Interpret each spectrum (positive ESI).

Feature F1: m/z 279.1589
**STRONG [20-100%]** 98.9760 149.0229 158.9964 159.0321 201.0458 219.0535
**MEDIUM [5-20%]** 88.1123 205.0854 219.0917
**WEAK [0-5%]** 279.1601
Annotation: Likely calcium adduct ion: CaC10H27N2O4+. Estimated probability 0.73. Retention 501 s.

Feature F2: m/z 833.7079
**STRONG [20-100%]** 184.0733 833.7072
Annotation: Likely the lipid SM 42:0;O3 (C47H97N2O7P, [M+H]+). A better scan would help confirm this. Estimated probability 0.76. Retention 492 s.

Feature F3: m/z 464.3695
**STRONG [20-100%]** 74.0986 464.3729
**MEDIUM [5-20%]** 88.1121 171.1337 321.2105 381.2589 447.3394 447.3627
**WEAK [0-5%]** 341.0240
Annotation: Ion formula probably C28H50NO4+. A better scan would help confirm this. Retention 471 s.

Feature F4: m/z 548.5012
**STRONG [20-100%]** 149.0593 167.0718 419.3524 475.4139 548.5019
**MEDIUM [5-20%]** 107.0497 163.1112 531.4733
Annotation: [M+NH4]+ of C35H62O3; probably Irganox 1076, CCCCCCCCCCCCCCCCCCOC(=O)CCc1cc(C(C)(C)C)c(O)c(C(C)(C)C)c1 or a near isomer. Estimated probability 0.87. Retention 486 s.
Structure candidates for C35H62O3 [M+NH4]+, most likely first: 39% Irganox 1076, CCCCCCCCCCCCCCCCCCOC(=O)CCc1cc(C(C)(C)C)c(O)c(C(C)(C)C)c1 | 3% octadecyl 3-(2,3-ditert-butyl-4-hydroxyphenyl)propanoate, CCCCCCCCCCCCCCCCCCOC(=O)CCc1ccc(O)c(C(C)(C)C)c1C(C)(C)C | 58% not listed

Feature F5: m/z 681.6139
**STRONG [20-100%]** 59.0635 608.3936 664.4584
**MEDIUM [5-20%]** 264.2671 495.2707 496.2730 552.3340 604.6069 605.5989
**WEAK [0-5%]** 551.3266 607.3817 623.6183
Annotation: The ion is C41H81N2O5+. Another ion of the same compound would help confirm this. Retention 507 s.

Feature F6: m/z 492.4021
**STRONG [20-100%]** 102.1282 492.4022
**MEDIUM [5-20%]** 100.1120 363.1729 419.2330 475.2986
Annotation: By mass alone: 102.1282 C6H16N+, 100.1120 C6H14N+. Tentative formulas, best first: C30H54NO4+, score 0.35. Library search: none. Retention 466 s.

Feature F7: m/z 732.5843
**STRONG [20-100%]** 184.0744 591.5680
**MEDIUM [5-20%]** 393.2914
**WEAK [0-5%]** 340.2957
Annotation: Losses from the precursor: C2H8NO4P to 591.5680. Ion formula probably C41H83NO7P+. Estimated probability 0.82. Retention 472 s.

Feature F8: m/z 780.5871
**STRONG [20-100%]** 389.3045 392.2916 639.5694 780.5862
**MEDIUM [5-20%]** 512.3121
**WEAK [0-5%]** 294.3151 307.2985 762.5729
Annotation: Losses from the precursor: C2H8NO4P to 639.5694. A weak lead: PE O-40:5, C45H82NO7P, [M+H]+. Estimated probability 0.52. Retention 464 s.

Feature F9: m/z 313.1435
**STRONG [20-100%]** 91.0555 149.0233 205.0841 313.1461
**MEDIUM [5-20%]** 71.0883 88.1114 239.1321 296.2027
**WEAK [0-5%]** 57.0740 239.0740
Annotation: The ion is C19H21O4+. A better scan would help confirm this. Retention 476 s.

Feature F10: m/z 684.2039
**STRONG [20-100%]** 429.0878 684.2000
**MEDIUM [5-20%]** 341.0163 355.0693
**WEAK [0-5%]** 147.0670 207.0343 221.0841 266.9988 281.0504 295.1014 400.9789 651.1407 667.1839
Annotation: Likely siloxane background ion. Estimated probability 0.95. Retention 485 s.

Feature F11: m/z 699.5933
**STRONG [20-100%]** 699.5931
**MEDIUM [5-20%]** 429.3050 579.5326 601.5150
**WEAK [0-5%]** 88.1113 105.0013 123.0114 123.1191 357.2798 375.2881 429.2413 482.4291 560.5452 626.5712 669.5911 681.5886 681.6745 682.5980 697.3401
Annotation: Likely inorganic or metal-containing ion. Estimated probability 0.80. Retention 542 s.

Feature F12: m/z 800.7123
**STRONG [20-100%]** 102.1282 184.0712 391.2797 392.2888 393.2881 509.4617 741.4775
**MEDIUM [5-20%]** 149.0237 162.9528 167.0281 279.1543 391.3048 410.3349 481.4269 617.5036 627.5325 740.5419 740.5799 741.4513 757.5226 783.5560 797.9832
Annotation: By mass alone: 102.1282 C6H16N+. No formula scored well. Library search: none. Retention 543 s.

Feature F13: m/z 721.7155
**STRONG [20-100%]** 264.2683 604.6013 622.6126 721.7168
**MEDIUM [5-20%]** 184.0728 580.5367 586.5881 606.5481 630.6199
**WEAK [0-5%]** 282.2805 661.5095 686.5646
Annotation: Tentative formulas, best first: C46H93N2O3+, score 0.37. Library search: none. Retention 507 s.

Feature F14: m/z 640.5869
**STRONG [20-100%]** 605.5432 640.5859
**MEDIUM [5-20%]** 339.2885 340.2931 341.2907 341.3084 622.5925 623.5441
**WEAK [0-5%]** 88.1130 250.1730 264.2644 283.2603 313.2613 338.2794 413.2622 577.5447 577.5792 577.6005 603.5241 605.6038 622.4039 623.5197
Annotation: The ion is C39H78NO5+. Retention 479 s.

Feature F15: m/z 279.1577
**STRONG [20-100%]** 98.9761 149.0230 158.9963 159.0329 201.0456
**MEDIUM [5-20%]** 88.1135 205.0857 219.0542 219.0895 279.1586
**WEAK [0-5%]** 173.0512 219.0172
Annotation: Likely calcium adduct ion: CaC10H27N2O4+. Estimated probability 0.73. Retention 466 s.

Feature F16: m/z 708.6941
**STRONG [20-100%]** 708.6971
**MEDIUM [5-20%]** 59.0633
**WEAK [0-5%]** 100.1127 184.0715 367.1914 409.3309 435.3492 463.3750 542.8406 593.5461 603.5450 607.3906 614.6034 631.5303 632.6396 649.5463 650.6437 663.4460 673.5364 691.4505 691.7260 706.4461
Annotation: By mass alone: 100.1127 C6H14N+. No formula scored well. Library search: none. Retention 536 s.

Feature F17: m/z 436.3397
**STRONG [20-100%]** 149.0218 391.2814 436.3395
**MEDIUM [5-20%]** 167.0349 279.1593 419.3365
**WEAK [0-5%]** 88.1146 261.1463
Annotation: Losses from the precursor: C2H7N to 391.2814. Ion formula probably C26H46NO4+. A better scan would help confirm this. Retention 481 s.

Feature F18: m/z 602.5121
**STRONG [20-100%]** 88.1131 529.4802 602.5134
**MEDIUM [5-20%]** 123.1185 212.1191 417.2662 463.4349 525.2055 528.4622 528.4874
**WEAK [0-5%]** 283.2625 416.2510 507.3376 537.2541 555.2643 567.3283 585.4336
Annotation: Ion formula probably C36H69NNaO4+. Another ion of the same compound would help confirm this. Estimated probability 0.52. Retention 512 s.

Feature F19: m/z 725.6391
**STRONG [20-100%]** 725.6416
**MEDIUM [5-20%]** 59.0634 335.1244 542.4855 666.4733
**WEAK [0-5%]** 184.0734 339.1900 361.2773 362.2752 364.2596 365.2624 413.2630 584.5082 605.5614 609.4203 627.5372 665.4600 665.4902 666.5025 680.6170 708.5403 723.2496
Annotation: Losses from the precursor: CH3NO to 680.6170. The ion is C43H85N2O6+. Another ion of the same compound would help confirm this. Retention 546 s.

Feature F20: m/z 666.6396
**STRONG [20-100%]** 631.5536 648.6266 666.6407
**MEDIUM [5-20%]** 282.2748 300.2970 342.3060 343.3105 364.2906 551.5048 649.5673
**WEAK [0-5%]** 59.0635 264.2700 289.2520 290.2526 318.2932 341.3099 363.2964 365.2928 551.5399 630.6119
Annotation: Ion C42H84NO4+, likely [M+H]+ of C42H83NO4; structure open. A better scan would help confirm this. Estimated probability 0.92. Retention 492 s.

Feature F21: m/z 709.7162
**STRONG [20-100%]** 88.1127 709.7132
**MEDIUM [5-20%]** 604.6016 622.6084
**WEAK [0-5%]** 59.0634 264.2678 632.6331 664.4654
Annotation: By mass alone: 88.1127 C5H14N+. Tentative formulas, best first: C45H93N2O3+, score 0.15. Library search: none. Retention 507 s.

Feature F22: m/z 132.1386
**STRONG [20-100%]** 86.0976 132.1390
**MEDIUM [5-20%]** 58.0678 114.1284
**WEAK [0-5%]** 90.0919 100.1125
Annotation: Losses from the precursor: C2H6O to 86.0976. The ion is C7H18NO+. A better scan would help confirm this. Retention 501 s.

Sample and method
Sample origin: Mus musculus
Study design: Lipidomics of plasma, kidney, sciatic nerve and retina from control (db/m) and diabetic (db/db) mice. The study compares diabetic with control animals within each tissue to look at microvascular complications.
This injection: enos background: +/+; genotype: db/db; material: retina; health: diabetic
Title: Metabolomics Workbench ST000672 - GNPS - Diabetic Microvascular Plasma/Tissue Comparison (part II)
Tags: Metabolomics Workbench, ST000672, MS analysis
